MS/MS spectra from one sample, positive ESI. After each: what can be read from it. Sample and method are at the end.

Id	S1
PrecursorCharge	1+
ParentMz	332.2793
mass = 67.0546 | ab = 232 | annotation = C5H7+
mass = 69.0703 | ab = 141 | annotation = C5H9+
mass = 81.0337 | ab = 166 | annotation = C5H5O+
mass = 81.0701 | ab = 188 | annotation = C6H9+
mass = 83.0858 | ab = 113 | annotation = C6H11+
mass = 95.0857 | ab = 206 | annotation = C7H11+
mass = 109.1014 | ab = 458 | annotation = C8H13+
mass = 119.0858 | ab = 92 | annotation = C9H11+
mass = 121.1014 | ab = 112 | annotation = C9H13+
mass = 133.1017 | ab = 67 | annotation = C10H13+ loss of C8H25NO4
mass = 135.1172 | ab = 74 | annotation = C10H15+ loss of C8H23NO4
mass = 137.0967 | ab = 71 | annotation = C9H13O+ loss of C9H25NO3
mass = 155.1069 | ab = 848 | annotation = C9H15O2+ loss of C9H23NO2
mass = 156.1101 | ab = 120
mass = 165.0912 | ab = 82 | annotation = C10H13O2+ loss of C8H25NO2
mass = 173.1176 | ab = 1000 | annotation = C9H17O3+ loss of C9H21NO
mass = 174.1211 | ab = 86
mass = 279.2320 | ab = 154 | annotation = C18H31O2+ loss of 2 H2O + NH3
Assignment: Likely formula C18H34O4 ([M+NH4]+, ion C18H38NO4+). Likely class: Fatty Acyls. Confidence 0.85. Observed at 270 s.

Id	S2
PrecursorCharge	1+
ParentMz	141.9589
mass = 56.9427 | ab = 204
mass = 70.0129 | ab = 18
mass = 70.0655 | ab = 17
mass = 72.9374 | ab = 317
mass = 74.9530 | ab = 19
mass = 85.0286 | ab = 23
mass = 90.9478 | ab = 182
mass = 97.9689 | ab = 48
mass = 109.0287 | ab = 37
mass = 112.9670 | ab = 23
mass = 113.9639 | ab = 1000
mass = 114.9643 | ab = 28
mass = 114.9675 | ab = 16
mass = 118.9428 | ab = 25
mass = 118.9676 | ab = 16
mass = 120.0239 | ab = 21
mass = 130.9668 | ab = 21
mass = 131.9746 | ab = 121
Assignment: Reads as inorganic or metal-containing ion. Confidence 0.80. Observed at 272 s.

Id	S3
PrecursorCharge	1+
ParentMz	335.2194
mass = 67.0547 | ab = 39 | annotation = C5H7+
mass = 81.0338 | ab = 47 | annotation = C5H5O+
mass = 81.0702 | ab = 42 | annotation = C6H9+
mass = 93.0699 | ab = 38 | annotation = C7H9+
mass = 95.0857 | ab = 37 | annotation = C7H11+
mass = 107.0857 | ab = 24 | annotation = C8H11+
mass = 109.1014 | ab = 32 | annotation = C8H13+
mass = 119.0858 | ab = 25 | annotation = C9H11+
mass = 121.1015 | ab = 28 | annotation = C9H13+
mass = 133.1015 | ab = 27 | annotation = C10H13+
mass = 135.0809 | ab = 32 | annotation = C9H11O+
mass = 197.0814 | ab = 38
mass = 235.0970 | ab = 37
mass = 237.1123 | ab = 33
mass = 243.1129 | ab = 50
mass = 303.1342 | ab = 23
mass = 317.2476 | ab = 28
mass = 335.2197 | ab = 1000 | annotation = C18H32NaO4+ precursor
Assignment: Likely formula C18H32O4 ([M+Na]+, ion C18H32NaO4+). Confidence 0.84. Observed at 272 s.

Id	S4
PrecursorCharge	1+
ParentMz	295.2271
mass = 67.0546 | ab = 361 | annotation = C5H7+
mass = 69.0703 | ab = 219 | annotation = C5H9+
mass = 71.0859 | ab = 214 | annotation = C5H11+
mass = 81.0701 | ab = 564 | annotation = C6H9+
mass = 83.0857 | ab = 236 | annotation = C6H11+
mass = 90.9767 | ab = 1000
mass = 93.0700 | ab = 312 | annotation = C7H9+
mass = 95.0856 | ab = 500 | annotation = C7H11+
mass = 99.0805 | ab = 255 | annotation = C6H11O+ loss of C12H20O2
mass = 107.0857 | ab = 337 | annotation = C8H11+ loss of C10H20O3
mass = 109.1014 | ab = 347 | annotation = C8H13+ loss of C10H18O3
mass = 121.1015 | ab = 388 | annotation = C9H13+ loss of C9H18O3
mass = 135.1172 | ab = 284 | annotation = C10H15+ loss of C8H16O3
mass = 147.1173 | ab = 224 | annotation = C11H15+ loss of C7H16O3
mass = 149.0235 | ab = 244
mass = 158.9642 | ab = 647
mass = 277.2164 | ab = 655 | annotation = C18H29O2+ loss of H2O
mass = 295.2268 | ab = 335 | annotation = C18H31O3+ precursor
Assignment: The ion is C18H31O3+. Confidence 1.00. Observed at 274 s.

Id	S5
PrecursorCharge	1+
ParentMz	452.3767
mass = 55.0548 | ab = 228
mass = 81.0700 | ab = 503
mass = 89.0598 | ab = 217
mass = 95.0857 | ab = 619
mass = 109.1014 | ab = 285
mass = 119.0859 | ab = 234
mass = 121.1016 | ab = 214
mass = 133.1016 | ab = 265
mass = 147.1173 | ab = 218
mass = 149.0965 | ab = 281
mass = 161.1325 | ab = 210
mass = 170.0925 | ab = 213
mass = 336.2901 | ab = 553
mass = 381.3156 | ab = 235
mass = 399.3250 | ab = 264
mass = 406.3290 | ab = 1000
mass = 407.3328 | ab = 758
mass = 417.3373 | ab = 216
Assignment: Small ions: 170.0925 C7H12N3O2+, 161.1325 C12H17+, 149.0965 C10H13O+, 147.1173 C11H15+, 133.1016 C10H13+, 121.1016 C9H13+, 119.0859 C9H11+, 109.1014 C8H13+, 95.0857 C7H11+, 89.0598 C4H9O2+, 81.0700 C6H9+, 55.0548 C4H7+. Observed at 275 s.

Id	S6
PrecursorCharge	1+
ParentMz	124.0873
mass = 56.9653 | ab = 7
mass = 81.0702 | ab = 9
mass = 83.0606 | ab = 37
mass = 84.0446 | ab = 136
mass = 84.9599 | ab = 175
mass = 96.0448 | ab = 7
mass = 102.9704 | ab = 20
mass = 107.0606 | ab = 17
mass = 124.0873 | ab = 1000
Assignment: Ion formula probably C6H10N3+. This spectrum alone may not be enough to confirm it. Observed at 276 s.

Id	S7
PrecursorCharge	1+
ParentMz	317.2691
mass = 55.0548 | ab = 403 | annotation = C4H7+
mass = 57.0704 | ab = 404 | annotation = C4H9+
mass = 67.0546 | ab = 407 | annotation = C5H7+
mass = 69.0703 | ab = 939 | annotation = C5H9+
mass = 81.0701 | ab = 899 | annotation = C6H9+
mass = 83.0857 | ab = 938 | annotation = C6H11+
mass = 95.0856 | ab = 761 | annotation = C7H11+
mass = 97.1013 | ab = 1000 | annotation = C7H13+
mass = 105.0701 | ab = 327 | annotation = C8H9+
mass = 107.0856 | ab = 361 | annotation = C8H11+
mass = 109.1015 | ab = 547 | annotation = C8H13+
mass = 111.1170 | ab = 524 | annotation = C8H15+
mass = 113.0600 | ab = 536 | annotation = C6H9O2+
mass = 119.0859 | ab = 388 | annotation = C9H11+ loss of C9H26O4
mass = 133.1015 | ab = 495 | annotation = C10H13+ loss of C8H24O4
mass = 147.1172 | ab = 416 | annotation = C11H15+ loss of C7H22O4
mass = 245.2267 | ab = 583 | annotation = C18H29+ loss of H8O4
mass = 263.2370 | ab = 499 | annotation = C18H31O+ loss of 3 H2O
Assignment: Likely 9,10-Dihydroxystearic acid, CCCCCCCCC(O)C(O)CCCCCCCC(=O)O or a close isomer (C18H36O4, [M+H]+). Likely class: Fatty Acyls. Confidence 0.83. Observed at 278 s.

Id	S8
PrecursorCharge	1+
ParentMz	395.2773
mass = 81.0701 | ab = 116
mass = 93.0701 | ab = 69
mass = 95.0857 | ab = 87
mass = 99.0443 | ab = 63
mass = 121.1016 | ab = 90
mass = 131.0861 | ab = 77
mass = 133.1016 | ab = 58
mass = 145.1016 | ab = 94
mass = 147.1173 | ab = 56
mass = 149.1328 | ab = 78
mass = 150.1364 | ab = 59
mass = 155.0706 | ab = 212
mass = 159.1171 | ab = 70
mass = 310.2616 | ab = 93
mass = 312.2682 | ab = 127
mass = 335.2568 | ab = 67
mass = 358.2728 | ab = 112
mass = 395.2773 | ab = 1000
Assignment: Neutral losses: C2H4O2 to 335.2568. Small ions: 159.1171 C12H15+, 155.0706 C8H11O3+, 149.1328 C11H17+, 147.1173 C11H15+, 145.1016 C11H13+, 133.1016 C10H13+, 131.0861 C10H11+, 121.1016 C9H13+, 99.0443 C5H7O2+, 95.0857 C7H11+, 93.0701 C7H9+, 81.0701 C6H9+. Observed at 279 s.

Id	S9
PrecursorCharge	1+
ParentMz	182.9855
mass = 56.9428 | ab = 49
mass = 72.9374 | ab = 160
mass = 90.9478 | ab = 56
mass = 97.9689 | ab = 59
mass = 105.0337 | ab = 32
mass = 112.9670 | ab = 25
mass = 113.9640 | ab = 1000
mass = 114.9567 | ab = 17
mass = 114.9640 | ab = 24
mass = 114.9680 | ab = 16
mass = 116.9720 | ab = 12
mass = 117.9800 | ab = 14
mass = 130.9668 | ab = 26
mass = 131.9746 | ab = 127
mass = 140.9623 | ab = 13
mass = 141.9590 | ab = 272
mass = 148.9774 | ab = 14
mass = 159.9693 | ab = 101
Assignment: Reads as inorganic or metal-containing ion. Confidence 0.80. Observed at 282 s.

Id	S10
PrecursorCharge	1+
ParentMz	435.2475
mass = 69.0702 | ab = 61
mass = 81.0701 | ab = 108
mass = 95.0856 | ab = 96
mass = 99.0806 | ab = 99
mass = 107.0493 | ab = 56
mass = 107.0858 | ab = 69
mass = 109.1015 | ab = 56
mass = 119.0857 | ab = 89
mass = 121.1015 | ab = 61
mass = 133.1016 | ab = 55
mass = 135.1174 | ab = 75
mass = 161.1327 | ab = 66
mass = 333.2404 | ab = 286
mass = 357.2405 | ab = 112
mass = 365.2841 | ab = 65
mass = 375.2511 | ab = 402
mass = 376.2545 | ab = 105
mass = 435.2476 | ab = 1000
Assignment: Small ions: 161.1327 C12H17+, 135.1174 C10H15+, 133.1016 C10H13+, 121.1015 C9H13+, 119.0857 C9H11+, 109.1015 C8H13+, 107.0858 C8H11+, 107.0493 C7H7O+, 99.0806 C6H11O+, 95.0856 C7H11+, 81.0701 C6H9+, 69.0702 C5H9+. Observed at 282 s.

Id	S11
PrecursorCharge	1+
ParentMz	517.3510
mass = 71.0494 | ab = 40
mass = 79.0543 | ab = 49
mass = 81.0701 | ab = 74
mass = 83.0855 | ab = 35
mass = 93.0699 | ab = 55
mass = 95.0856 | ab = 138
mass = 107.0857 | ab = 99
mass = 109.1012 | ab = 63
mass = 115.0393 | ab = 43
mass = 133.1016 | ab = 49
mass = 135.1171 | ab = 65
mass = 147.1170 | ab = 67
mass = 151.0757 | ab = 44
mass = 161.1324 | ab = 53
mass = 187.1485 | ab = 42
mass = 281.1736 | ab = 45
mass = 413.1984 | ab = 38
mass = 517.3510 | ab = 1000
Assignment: Small ions: 161.1324 C12H17+, 147.1170 C11H15+, 135.1171 C10H15+, 133.1016 C10H13+, 115.0393 C5H7O3+, 109.1012 C8H13+, 107.0857 C8H11+, 95.0856 C7H11+, 93.0699 C7H9+, 83.0855 C6H11+, 81.0701 C6H9+, 79.0543 C6H7+, 71.0494 C4H7O+. Candidate ion formulas, none certain: C31H49O6+ (score 0.20, explains 86%); C29H50NaO6+ (score 0.14, explains 91%). Observed at 283 s.

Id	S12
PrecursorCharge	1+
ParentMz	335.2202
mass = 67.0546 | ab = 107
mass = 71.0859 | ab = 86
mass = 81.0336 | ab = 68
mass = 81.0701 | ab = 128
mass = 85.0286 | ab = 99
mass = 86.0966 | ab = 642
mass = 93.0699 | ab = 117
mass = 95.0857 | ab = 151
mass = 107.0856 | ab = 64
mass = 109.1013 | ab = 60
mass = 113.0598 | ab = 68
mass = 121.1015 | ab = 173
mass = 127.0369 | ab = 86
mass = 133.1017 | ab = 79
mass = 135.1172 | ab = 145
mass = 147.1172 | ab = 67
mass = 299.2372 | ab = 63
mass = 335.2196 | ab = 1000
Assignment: Small ions: 147.1172 C11H15+, 135.1172 C10H15+, 133.1017 C10H13+, 121.1015 C9H13+, 113.0598 C6H9O2+, 109.1013 C8H13+, 107.0856 C8H11+, 95.0857 C7H11+, 93.0699 C7H9+, 86.0966 C5H12N+, 85.0286 C4H5O2+, 81.0701 C6H9+, 81.0336 C5H5O+, 71.0859 C5H11+, 67.0546 C5H7+. Observed at 283 s.

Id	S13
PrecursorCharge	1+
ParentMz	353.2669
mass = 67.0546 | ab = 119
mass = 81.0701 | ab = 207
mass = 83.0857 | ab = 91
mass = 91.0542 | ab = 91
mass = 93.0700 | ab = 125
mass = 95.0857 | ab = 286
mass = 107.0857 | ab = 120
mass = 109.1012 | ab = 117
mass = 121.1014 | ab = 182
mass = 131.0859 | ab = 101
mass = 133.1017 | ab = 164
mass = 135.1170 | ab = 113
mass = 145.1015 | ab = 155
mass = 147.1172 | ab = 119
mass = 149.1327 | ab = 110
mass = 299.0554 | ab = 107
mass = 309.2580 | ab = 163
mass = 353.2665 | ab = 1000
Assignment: Small ions: 149.1327 C11H17+, 147.1172 C11H15+, 145.1015 C11H13+, 135.1170 C10H15+, 133.1017 C10H13+, 131.0859 C10H11+, 121.1014 C9H13+, 109.1012 C8H13+, 107.0857 C8H11+, 95.0857 C7H11+, 93.0700 C7H9+, 91.0542 C7H7+, 83.0857 C6H11+, 81.0701 C6H9+, 67.0546 C5H7+. Candidate ion formulas, none certain: C19H38NaO4+ (score 0.11, explains 90%). Observed at 284 s.

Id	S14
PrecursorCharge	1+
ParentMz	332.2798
mass = 57.0704 | ab = 101 | annotation = C4H9+
mass = 69.0703 | ab = 108 | annotation = C5H9+
mass = 71.0859 | ab = 145 | annotation = C5H11+
mass = 81.0701 | ab = 125 | annotation = C6H9+
mass = 83.0857 | ab = 199 | annotation = C6H11+
mass = 93.0700 | ab = 128 | annotation = C7H9+
mass = 95.0856 | ab = 485 | annotation = C7H11+
mass = 97.0649 | ab = 102 | annotation = C6H9O+
mass = 99.0806 | ab = 100 | annotation = C6H11O+
mass = 107.0857 | ab = 273 | annotation = C8H11+
mass = 109.1014 | ab = 328 | annotation = C8H13+
mass = 121.1015 | ab = 255 | annotation = C9H13+
mass = 135.1172 | ab = 1000 | annotation = C10H15+ loss of C8H23NO4
mass = 136.1206 | ab = 128
mass = 149.1328 | ab = 139 | annotation = C11H17+ loss of C7H21NO4
mass = 153.1277 | ab = 246 | annotation = C10H17O+ loss of C8H21NO3
mass = 191.1799 | ab = 315
mass = 279.2322 | ab = 145 | annotation = C18H31O2+ loss of 2 H2O + NH3
Assignment: Likely formula C18H34O4 ([M+NH4]+, ion C18H38NO4+). Confidence 0.87. Observed at 286 s.
Candidates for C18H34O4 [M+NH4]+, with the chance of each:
29% CC(C)CC(C)(C#CC(C)(CC(C)C)OCCO)OCCO
71% something else

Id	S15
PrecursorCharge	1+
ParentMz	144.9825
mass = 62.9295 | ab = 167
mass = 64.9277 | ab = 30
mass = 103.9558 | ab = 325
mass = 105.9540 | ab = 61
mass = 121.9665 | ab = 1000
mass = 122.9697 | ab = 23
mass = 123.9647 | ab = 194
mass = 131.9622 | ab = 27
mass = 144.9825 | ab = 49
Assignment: Reads as inorganic or metal-containing ion. Confidence 0.80. Observed at 288 s.

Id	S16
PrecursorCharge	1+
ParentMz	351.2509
mass = 67.0546 | ab = 39 | annotation = C5H7+
mass = 71.0859 | ab = 40 | annotation = C5H11+
mass = 79.0544 | ab = 22 | annotation = C6H7+
mass = 81.0337 | ab = 23 | annotation = C5H5O+
mass = 81.0701 | ab = 51 | annotation = C6H9+
mass = 87.0442 | ab = 24 | annotation = C4H7O2+
mass = 93.0700 | ab = 32 | annotation = C7H9+
mass = 95.0856 | ab = 41 | annotation = C7H11+
mass = 99.0805 | ab = 21 | annotation = C6H11O+
mass = 105.0700 | ab = 23 | annotation = C8H9+
mass = 109.1014 | ab = 26 | annotation = C8H13+
mass = 121.1016 | ab = 44 | annotation = C9H13+
mass = 131.0859 | ab = 31 | annotation = C10H11+
mass = 145.1016 | ab = 25 | annotation = C11H13+
mass = 147.1171 | ab = 22 | annotation = C11H15+
mass = 173.1326 | ab = 22 | annotation = C13H17+ loss of C6H19NaO4
mass = 324.2534 | ab = 37
mass = 351.2509 | ab = 1000 | annotation = C19H36NaO4+ precursor
Assignment: Ion formula probably C19H36NaO4+. This scan alone may not settle the call. Confidence 0.79. Observed at 289 s.

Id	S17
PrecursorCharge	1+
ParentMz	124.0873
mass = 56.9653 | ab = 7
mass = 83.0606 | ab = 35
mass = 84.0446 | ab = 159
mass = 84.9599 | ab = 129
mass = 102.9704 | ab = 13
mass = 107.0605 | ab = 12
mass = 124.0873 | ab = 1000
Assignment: Ion formula probably C6H10N3+. Observed at 289 s.

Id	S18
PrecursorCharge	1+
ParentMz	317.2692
mass = 55.0548 | ab = 352 | annotation = C4H7+
mass = 57.0704 | ab = 341 | annotation = C4H9+
mass = 60.0449 | ab = 333
mass = 67.0546 | ab = 504 | annotation = C5H7+
mass = 69.0703 | ab = 1000 | annotation = C5H9+
mass = 81.0701 | ab = 958 | annotation = C6H9+
mass = 83.0857 | ab = 929 | annotation = C6H11+
mass = 93.0700 | ab = 442 | annotation = C7H9+
mass = 95.0856 | ab = 715 | annotation = C7H11+
mass = 97.1013 | ab = 894 | annotation = C7H13+
mass = 107.0857 | ab = 340 | annotation = C8H11+
mass = 109.1014 | ab = 518 | annotation = C8H13+
mass = 111.1171 | ab = 385 | annotation = C8H15+
mass = 113.0599 | ab = 474 | annotation = C6H9O2+
mass = 121.1015 | ab = 441 | annotation = C9H13+ loss of C9H24O4
mass = 133.1016 | ab = 442 | annotation = C10H13+ loss of C8H24O4
mass = 147.1172 | ab = 375 | annotation = C11H15+ loss of C7H22O4
mass = 245.2266 | ab = 457 | annotation = C18H29+ loss of H8O4
Assignment: Likely 9,10-Dihydroxystearic acid, CCCCCCCCC(O)C(O)CCCCCCCC(=O)O or a close isomer (C18H36O4, [M+H]+). Likely class: Fatty Acyls. Confidence 0.82. Observed at 292 s.

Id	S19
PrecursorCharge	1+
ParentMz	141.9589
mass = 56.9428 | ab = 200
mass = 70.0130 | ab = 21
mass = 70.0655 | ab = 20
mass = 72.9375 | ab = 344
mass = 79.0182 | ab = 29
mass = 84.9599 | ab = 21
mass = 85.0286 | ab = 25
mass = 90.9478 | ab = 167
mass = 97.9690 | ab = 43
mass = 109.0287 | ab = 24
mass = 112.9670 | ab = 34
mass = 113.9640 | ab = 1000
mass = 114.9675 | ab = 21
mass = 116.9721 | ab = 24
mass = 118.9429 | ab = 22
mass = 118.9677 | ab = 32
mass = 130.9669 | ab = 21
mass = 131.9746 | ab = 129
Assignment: Reads as inorganic or metal-containing ion. Confidence 0.80. Observed at 293 s.

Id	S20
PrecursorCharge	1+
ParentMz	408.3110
mass = 107.0857 | ab = 52 | annotation = C8H11+
mass = 121.1015 | ab = 39
mass = 133.1016 | ab = 39
mass = 147.1172 | ab = 49 | annotation = C11H15+
mass = 159.1170 | ab = 54 | annotation = C12H15+
mass = 161.1326 | ab = 36
mass = 213.1641 | ab = 90 | annotation = C16H21+ loss of C8H21NO4
mass = 227.1796 | ab = 43
mass = 285.2216 | ab = 48
mass = 319.2423 | ab = 108 | annotation = C24H31+ loss of H11NO4
mass = 337.2529 | ab = 458 | annotation = C24H33O+ loss of H9NO3
mass = 338.2562 | ab = 138
mass = 355.2635 | ab = 1000 | annotation = C24H35O2+ loss of 2 H2O + NH3
mass = 356.2668 | ab = 283
mass = 357.2803 | ab = 54
mass = 373.2740 | ab = 322 | annotation = C24H37O3+ loss of H2O + NH3
mass = 374.2774 | ab = 98
mass = 408.3113 | ab = 62 | annotation = C24H42NO4+ precursor
Assignment: Tentatively 7alpha-hydroxy-3-oxo-5beta-cholan-24-oate, CC(CCC(=O)O)C1CCC2C3C(O)CC4CC(=O)CCC4(C)C3CCC12C or a related isomer (C24H38O4, [M+NH4]+). Likely class: Steroids and steroid derivatives. Confidence 0.69. Observed at 298 s.
Candidates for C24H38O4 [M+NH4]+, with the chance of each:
41% 7alpha-hydroxy-3-oxo-5beta-cholan-24-oate, CC(CCC(=O)O)C1CCC2C3C(O)CC4CC(=O)CCC4(C)C3CCC12C
24% 12alpha-hydroxy-3-oxo-5beta-cholan-24-oate, CC(CCC(=O)O)C1CCC2C3CCC4CC(=O)CCC4(C)C3CC(O)C12C
6% 3beta-Hydroxy-11-oxo-5beta-cholan-24-oic Acid, CC(CCC(=O)O)C1CCC2C3CCC4CC(O)CCC4(C)C3C(=O)CC12C
5% CC(CCC(=O)O)C1CCC2C3CC(=O)C4CC(O)CCC4(C)C3CCC12C
24% something else

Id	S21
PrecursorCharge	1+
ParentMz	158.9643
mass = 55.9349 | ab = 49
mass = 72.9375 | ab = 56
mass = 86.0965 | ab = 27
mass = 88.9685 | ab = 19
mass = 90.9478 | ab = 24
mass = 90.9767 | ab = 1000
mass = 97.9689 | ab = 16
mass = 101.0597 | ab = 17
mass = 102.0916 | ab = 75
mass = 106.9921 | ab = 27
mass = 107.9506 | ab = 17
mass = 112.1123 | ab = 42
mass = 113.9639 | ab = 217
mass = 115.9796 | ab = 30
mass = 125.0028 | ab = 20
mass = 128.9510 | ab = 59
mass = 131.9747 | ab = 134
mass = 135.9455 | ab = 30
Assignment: Reads as inorganic or metal-containing ion. Confidence 0.80. Observed at 302 s.

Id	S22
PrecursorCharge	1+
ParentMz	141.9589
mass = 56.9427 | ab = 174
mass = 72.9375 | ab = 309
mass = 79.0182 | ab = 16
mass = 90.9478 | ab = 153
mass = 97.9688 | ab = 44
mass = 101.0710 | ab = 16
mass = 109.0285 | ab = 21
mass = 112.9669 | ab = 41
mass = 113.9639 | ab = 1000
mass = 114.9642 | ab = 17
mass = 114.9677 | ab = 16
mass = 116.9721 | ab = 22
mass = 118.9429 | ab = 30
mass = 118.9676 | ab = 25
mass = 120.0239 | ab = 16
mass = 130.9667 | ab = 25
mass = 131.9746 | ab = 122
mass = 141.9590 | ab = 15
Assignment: Reads as inorganic or metal-containing ion. Confidence 0.80. Observed at 304 s.

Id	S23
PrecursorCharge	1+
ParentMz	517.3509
mass = 67.0547 | ab = 83 | annotation = C5H7+
mass = 69.0702 | ab = 47 | annotation = C5H9+
mass = 81.0701 | ab = 119 | annotation = C6H9+
mass = 91.8888 | ab = 55
mass = 95.0857 | ab = 92 | annotation = C7H11+
mass = 107.0856 | ab = 46 | annotation = C8H11+
mass = 109.1014 | ab = 76 | annotation = C8H13+
mass = 121.1015 | ab = 102 | annotation = C9H13+
mass = 133.1015 | ab = 47 | annotation = C10H13+
mass = 139.0503 | ab = 49
mass = 159.1174 | ab = 45 | annotation = C12H15+
mass = 163.1479 | ab = 52 | annotation = C12H19+
mass = 165.0913 | ab = 46 | annotation = C10H13O2+
mass = 195.0037 | ab = 64
mass = 223.1695 | ab = 80 | annotation = C14H23O2+
mass = 241.1800 | ab = 45 | annotation = C14H25O3+
mass = 297.1679 | ab = 66
mass = 517.3528 | ab = 1000 | annotation = C31H49O6+ precursor
Assignment: Ion formula probably C31H49O6+. This scan alone may not settle the call. Confidence 0.62. Observed at 305 s.

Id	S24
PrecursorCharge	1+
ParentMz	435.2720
mass = 69.0703 | ab = 26 | annotation = C5H9+
mass = 81.0701 | ab = 61 | annotation = C6H9+
mass = 95.0857 | ab = 23 | annotation = C7H11+
mass = 107.0858 | ab = 34 | annotation = C8H11+
mass = 109.1014 | ab = 24 | annotation = C8H13+
mass = 133.1016 | ab = 25 | annotation = C10H13+
mass = 147.1172 | ab = 21 | annotation = C11H15+
mass = 151.0755 | ab = 34 | annotation = C9H11O2+
mass = 159.1172 | ab = 27 | annotation = C12H15+
mass = 187.1488 | ab = 23 | annotation = C14H19+
mass = 199.1492 | ab = 31 | annotation = C15H19+
mass = 309.2579 | ab = 100
mass = 327.2686 | ab = 115
mass = 333.2404 | ab = 33 | annotation = C19H34NaO3+ loss of C4H6O3
mass = 345.2798 | ab = 30
mass = 375.2509 | ab = 165 | annotation = C21H36NaO4+ loss of C2H4O2
mass = 376.2542 | ab = 42
mass = 435.2722 | ab = 1000 | annotation = C23H40NaO6+ precursor
Assignment: Ion formula probably C23H40NaO6+. Confidence 0.57. Observed at 306 s.

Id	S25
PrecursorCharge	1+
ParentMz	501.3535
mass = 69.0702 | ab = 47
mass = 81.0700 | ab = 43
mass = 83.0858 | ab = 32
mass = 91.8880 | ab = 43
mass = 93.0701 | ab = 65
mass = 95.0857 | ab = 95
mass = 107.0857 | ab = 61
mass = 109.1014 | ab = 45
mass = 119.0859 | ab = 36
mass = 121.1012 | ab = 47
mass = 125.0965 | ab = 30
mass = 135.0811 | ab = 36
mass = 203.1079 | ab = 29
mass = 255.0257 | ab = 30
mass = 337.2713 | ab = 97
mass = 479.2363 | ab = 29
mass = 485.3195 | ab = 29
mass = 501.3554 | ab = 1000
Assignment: Small ions: 135.0811 C9H11O+, 125.0965 C8H13O+, 121.1012 C9H13+, 119.0859 C9H11+, 109.1014 C8H13+, 107.0857 C8H11+, 95.0857 C7H11+, 93.0701 C7H9+, 83.0858 C6H11+, 81.0700 C6H9+, 69.0702 C5H9+. Candidate ion formulas, none certain: C26H49N2O7+ (score 0.33, explains 74%). Observed at 308 s.

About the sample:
Organism: Homo sapiens
Mass spectrometer: Q Exactive
Treatment: omnivore diet
Material form: lyophilized
Method: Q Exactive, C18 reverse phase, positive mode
Material: feces
Extract: methanol-water (1:1)
Title: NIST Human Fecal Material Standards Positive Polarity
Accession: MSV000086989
